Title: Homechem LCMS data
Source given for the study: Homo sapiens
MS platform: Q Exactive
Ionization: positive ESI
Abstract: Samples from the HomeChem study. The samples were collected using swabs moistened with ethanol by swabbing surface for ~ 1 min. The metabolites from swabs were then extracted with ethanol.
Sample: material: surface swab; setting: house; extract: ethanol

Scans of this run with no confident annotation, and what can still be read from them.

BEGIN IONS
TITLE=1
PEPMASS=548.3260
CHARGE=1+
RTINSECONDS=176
83.0492 100 C5H7O+
87.0441 28 C4H7O2+
89.0596 43 C4H9O2+
99.0439 56 C5H7O2+
113.0595 53 C6H9O2+
117.0544 17 C5H9O3+
127.0751 37 C7H11O2+
131.0699 22 C6H11O3+
133.0856 21 C6H13O3+
155.0700 23 C8H11O3+
END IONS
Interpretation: Likely formula C23H46O13 ([M+NH4]+, ion C23H50NO13+). Class: Carboxylic acids and derivatives. A better scan would help confirm this.
Possible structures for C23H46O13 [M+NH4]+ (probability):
- O=C(O)CCOCCOCCOCCOCCOCCOCCOCCOCCOCCOCCO, p=0.17
- COC(=O)COCCOCCOCCOCCOCCOCCOCCOCCOCCOCCO, p=0.09
- O=COCCOCCOCCOCCOCCOCCOCCOCCOCCOCCOCCO (in silico), p=0.09
- none of these, p=0.65

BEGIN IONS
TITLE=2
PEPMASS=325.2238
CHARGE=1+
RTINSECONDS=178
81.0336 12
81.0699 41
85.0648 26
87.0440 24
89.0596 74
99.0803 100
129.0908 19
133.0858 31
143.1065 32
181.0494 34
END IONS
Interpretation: Low-mass fragments fit 133.0858 C6H13O3+, 99.0803 C6H11O+, 89.0596 C4H9O2+, 87.0440 C4H7O2+, 85.0648 C5H9O+, 81.0699 C6H9+, 81.0336 C5H5O+. Commonly read as 133.0858 (polyethylene glycol unit), 89.0596 (polyethylene glycol unit), though other structures fit. No confident formula. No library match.

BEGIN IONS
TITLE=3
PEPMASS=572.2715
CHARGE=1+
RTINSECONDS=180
131.0489 5 C9H7O+
161.0594 7 C10H9O2+
163.0751 20 C10H11O2+
167.0700 100 C9H11O3+
181.0495 6 C9H9O4+
181.0855 10 C10H13O3+
193.0856 26 C11H13O3+
355.1533 8
387.1797 6
405.1901 13 C22H29O7+
END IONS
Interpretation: [M+NH4]+ of C27H38O12; a weak lead is Ssioriside, COc1cc(CC(CO)C(COC2OCC(O)C(O)C2O)Cc2cc(OC)c(O)c(OC)c2)cc(OC)c1O or something close to it. Class: Lignan glycosides.
Possible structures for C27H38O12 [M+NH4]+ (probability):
- Ssioriside, COc1cc(CC(CO)C(COC2OCC(O)C(O)C2O)Cc2cc(OC)c(O)c(OC)c2)cc(OC)c1O, p=0.69
- none of these, p=0.31

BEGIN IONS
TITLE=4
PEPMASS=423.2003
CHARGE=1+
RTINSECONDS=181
107.0487 4
131.0490 5 C9H7O+
133.0643 4 C9H9O+
137.0597 4 C8H9O2+
161.0596 7 C10H9O2+
163.0752 14 C10H11O2+
167.0700 100 C9H11O3+
181.0851 4 C10H13O3+
187.0755 4 C12H11O2+
193.0853 20 C11H13O3+
END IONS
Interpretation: [M+H]+ of C22H30O8; best candidate, uncertain: 5,5'-Dimethoxysecoisolariciresinol, COc1cc(CC(CO)C(CO)Cc2cc(OC)c(O)c(OC)c2)cc(OC)c1O. Class: Dibenzylbutane lignans.
Possible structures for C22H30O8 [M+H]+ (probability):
- 5,5'-Dimethoxysecoisolariciresinol, COc1cc(CC(CO)C(CO)Cc2cc(OC)c(O)c(OC)c2)cc(OC)c1O, p=0.56
- COc1cc(CC(O)C(O)CC(O)CCc2cc(OC)c(O)c(OC)c2)ccc1O, p=0.04
- none of these, p=0.40

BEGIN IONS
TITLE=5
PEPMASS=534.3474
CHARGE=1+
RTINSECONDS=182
83.0492 5 C5H7O+
87.0441 11 C4H7O2+
89.0596 100 C4H9O2+
103.0752 84 C5H11O2+
127.0384 6 C6H7O3+
133.0856 48 C6H13O3+
147.1011 23 C7H15O3+
177.1117 11 C8H17O4+
211.0963 27 C11H15O4+
517.3203 10 C23H49O12+
END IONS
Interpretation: [M+NH4]+ of C23H48O12, probably COCCOCCOCCOCCOCCOCCOCCOCCOCCOCCOCCO. Class: Organooxygen compounds.
Possible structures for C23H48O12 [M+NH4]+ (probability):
- COCCOCCOCCOCCOCCOCCOCCOCCOCCOCCOCCO, p=0.76
- none of these, p=0.24

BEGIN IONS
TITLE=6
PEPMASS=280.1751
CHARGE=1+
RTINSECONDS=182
95.0853 27 C7H11+
108.0804 30
109.0652 28 C7H9O+
150.0907 29 C9H12NO+
161.0832 55 C10H11NO+•
179.0938 36 C10H13NO2+•
180.1017 100 C10H14NO2+
221.0812 22
262.1451 45
262.1795 41
END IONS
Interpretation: The ion is C12H26NO6+. A better scan would help confirm this.

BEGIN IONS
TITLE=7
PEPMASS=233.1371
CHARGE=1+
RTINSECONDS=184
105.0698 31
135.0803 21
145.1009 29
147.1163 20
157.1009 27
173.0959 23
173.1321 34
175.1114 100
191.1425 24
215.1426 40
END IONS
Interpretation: The ion is C11H21O5+. Another ion of the same compound would help confirm this.

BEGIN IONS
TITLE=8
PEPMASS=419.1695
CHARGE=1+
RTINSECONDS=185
145.0645 30 C10H9O+
167.0699 74 C9H11O3+
173.0597 72 C11H9O2+
187.0746 22 C12H11O2+
205.0854 61 C12H13O3+
217.0855 69 C13H13O3+
219.1016 33 C13H15O3+
315.0854 81 C17H15O6+
330.1092 100 C18H18O6+•
401.1597 38 C22H25O7+
END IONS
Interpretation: [M+H]+ of C22H26O8; best candidate, uncertain: syringaresinol, COc1cc(C2OCC3C(c4cc(OC)c(O)c(OC)c4)OCC23)cc(OC)c1O.
Possible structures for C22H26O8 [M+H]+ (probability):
- syringaresinol, COc1cc(C2OCC3C(c4cc(OC)c(O)c(OC)c4)OCC23)cc(OC)c1O, p=0.63
- none of these, p=0.37
